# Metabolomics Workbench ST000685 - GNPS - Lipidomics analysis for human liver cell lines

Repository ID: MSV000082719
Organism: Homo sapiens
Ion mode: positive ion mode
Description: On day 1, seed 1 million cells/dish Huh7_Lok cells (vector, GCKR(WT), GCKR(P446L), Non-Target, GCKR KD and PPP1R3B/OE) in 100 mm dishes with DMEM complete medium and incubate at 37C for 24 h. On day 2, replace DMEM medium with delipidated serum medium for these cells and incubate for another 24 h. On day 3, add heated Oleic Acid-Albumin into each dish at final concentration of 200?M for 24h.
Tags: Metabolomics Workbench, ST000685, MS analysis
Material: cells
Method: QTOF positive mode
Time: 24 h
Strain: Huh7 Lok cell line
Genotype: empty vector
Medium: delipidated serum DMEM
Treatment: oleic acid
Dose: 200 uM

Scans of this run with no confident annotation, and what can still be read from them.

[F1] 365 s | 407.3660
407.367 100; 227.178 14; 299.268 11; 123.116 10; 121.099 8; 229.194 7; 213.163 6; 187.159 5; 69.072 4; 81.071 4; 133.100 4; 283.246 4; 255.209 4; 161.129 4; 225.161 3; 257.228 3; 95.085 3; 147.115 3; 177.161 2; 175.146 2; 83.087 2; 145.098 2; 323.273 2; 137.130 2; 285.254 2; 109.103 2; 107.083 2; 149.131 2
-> Tentative composition C30H47+. A better scan would help confirm this.

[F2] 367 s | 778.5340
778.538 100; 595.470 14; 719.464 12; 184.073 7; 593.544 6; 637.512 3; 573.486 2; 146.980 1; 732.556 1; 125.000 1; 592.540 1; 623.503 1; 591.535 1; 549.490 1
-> Tentative composition C44H77NO8P+. Class: Glycerophospholipids. Estimated probability 0.79.
Peak formulas, by exact mass: 778.538: C44H77NO8P+ precursor; 719.464: C41H68O8P+ (C3H9N lost); 591.535: C38H71O4+; 573.486: C37H65O4+; 184.073: C5H15NO4P+; 125.000: C2H6O4P+

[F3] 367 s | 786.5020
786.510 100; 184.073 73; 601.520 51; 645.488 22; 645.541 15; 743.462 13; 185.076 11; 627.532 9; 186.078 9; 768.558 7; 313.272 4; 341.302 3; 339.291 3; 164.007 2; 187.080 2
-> Tentative composition C43H74NNaO8P+. Class: Glycerophospholipids. Estimated probability 0.82.
Peak formulas, by exact mass: 786.510: C43H74NNaO8P+ precursor; 743.462: C41H69NaO8P+ (C2H5N lost); 601.520: C39H69O4+; 341.302: C21H41O3+; 339.291: C21H39O3+; 313.272: C19H37O3+
